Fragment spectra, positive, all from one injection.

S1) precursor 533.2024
85.029 74 = C4H5O2+, 89.022 27, 97.029 32, 97.088 28, 109.963 26, 129.056 42 = C6H9O3+, 161.060 80 = C10H9O2+, 167.070 643 = C9H11O3+, 175.075 255 = C11H11O2+, 187.076 117 = C12H11O2+, 191.071 92 = C11H11O3+, 193.087 188 = C11H13O3+, 199.076 73 = C13H11O2+, 281.116 45 = C18H17O3+, 282.910 35, 287.055 999 = C15H11O6+, 289.086 60 = C19H13O3+, 289.980 35, 309.113 89 = C19H17O4+, 321.111 153 = C20H17O4+, 325.142 44 = C20H21O4+, 334.769 70, 334.807 55, 341.138 176 = C20H21O5+, 353.138 247 = C21H21O5+, 365.203 33
Annotation: [M+H-H2O]+ of C27H34O12; a weak lead is COc1cc(C2Oc3c(OC)cc(C=CCO)cc3C2COC2OC(CO)C(O)C(O)C2O)cc(OC)c1O or something close to it. RT 4.9 min.

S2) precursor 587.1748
133.101 40 = C10H13+, 185.042 46 = C6H10NaO5+, 208.233 37, 215.031 47 = C10H8NaO4+, 232.072 36 = C11H13NaO4+•, 233.077 42, 309.166 39 = C15H26NaO5+, 395.130 127 = C17H24NaO9+, 404.999 36, 425.120 103 = C21H22NaO8+, 466.253 35, 587.175 999 = precursor
Annotation: Best ion formula, uncertain: C27H32NaO13+. RT 4.9 min.
Possible structures for C27H32O13 [M+Na]+ (probability): Cascaroside D, Cc1cc(O)c2c(c1)C(C1OC(CO)C(O)C(O)C1O)c1cccc(OC3OC(CO)C(O)C(O)C3O)c1C2=O: 0.20; other: 0.80

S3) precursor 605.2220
179.986 30, 205.047 86 = C9H10NaO4+, 232.071 97 = C11H13NaO4+•, 233.079 179 = C11H14NaO4+, 334.790 119, 334.828 27, 334.844 29, 379.137 258, 395.134 65 = C19H23O9+, 443.170 243, 605.221 999 = precursor
Annotation: [M+Na]+ of C28H38O13; a weak lead is COc1cc(C=CCO)cc(OC)c1OC(C)C(O)c1cc(OC)c(OC2OC(CO)C(O)C(O)C2O)c(OC)c1 or something close to it. RT 4.9 min.
Possible structures for C28H38O13 [M+Na]+ (probability): COc1cc(C=CCO)cc(OC)c1OC(C)C(O)c1cc(OC)c(OC2OC(CO)C(O)C(O)C2O)c(OC)c1: 0.21; other: 0.79

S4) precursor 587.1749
158.848 42, 167.076 44, 185.042 71 = C6H10NaO5+, 395.131 130 = C17H24NaO9+, 425.121 140 = C21H22NaO8+, 512.153 53, 587.174 999 = precursor
Annotation: Best ion formula, uncertain: C27H32NaO13+. RT 4.9 min.
Possible structures for C27H32O13 [M+Na]+ (probability): Cascaroside D, Cc1cc(O)c2c(c1)C(C1OC(CO)C(O)C(O)C1O)c1cccc(OC3OC(CO)C(O)C(O)C3O)c1C2=O: 0.20; other: 0.80

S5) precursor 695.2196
55.055 293 = C4H7+, 83.050 315 = C5H7O+, 85.029 37, 101.060 27, 111.045 58 = C6H7O2+, 129.055 102 = C6H9O3+, 171.066 41 = C8H11O4+, 189.076 65 = C8H13O5+, 211.096 67 = C11H15O4+, 229.107 326 = C11H17O5+, 247.118 48 = C11H19O6+, 287.055 999 = C15H11O6+, 334.793 57, 670.479 22
Annotation: Best ion formula, uncertain: C32H39O17+. Likely class: Flavonoids. RT 4.9 min.

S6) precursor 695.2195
55.055 227 = C4H7+, 83.050 346 = C5H7O+, 85.029 57 = C4H5O2+, 111.044 42 = C6H7O2+, 129.055 68 = C6H9O3+, 171.066 33, 189.076 96 = C8H13O5+, 211.096 41 = C11H15O4+, 229.107 358 = C11H17O5+, 247.118 34, 287.055 999 = C15H11O6+, 334.732 31, 334.773 40
Annotation: Best ion formula, uncertain: C32H39O17+. Likely class: Flavonoids. RT 4.9 min.

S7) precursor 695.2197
55.055 276 = C4H7+, 61.025 38, 83.050 449 = C5H7O+, 85.029 43 = C4H5O2+, 96.083 42, 111.044 73 = C6H7O2+, 129.054 70 = C6H9O3+, 171.064 66 = C8H11O4+, 189.076 91 = C8H13O5+, 229.107 410 = C11H17O5+, 247.119 86 = C11H19O6+, 273.794 45, 287.055 999 = C15H11O6+, 334.783 139, 334.827 84, 405.370 56, 457.360 50, 662.355 58
Annotation: C32H39O17+; most likely C32H38O17 as [M+H]+. No structure assigned. RT 5.0 min.

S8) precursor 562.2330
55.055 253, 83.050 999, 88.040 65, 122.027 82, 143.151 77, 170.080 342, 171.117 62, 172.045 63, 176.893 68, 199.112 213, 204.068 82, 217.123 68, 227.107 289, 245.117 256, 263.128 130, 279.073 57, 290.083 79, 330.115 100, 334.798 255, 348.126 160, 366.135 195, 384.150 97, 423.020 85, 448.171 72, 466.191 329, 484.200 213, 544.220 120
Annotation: Candidate ion formulas, none certain: C34H32N3O5+ 0.26. Small ions: 171.117 C13H15+, 88.040 C3H6NO2+, 83.050 C5H7O+, 55.055 C4H7+. RT 5.0 min.

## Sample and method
Sample origin: Arnoglossum plantagineum
Instrument: Orbitrap Fusion
Study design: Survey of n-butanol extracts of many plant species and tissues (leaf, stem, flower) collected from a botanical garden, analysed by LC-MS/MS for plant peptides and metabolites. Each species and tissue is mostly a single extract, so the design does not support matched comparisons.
Setting: botanical garden, adult live plants
Material: stem
Study: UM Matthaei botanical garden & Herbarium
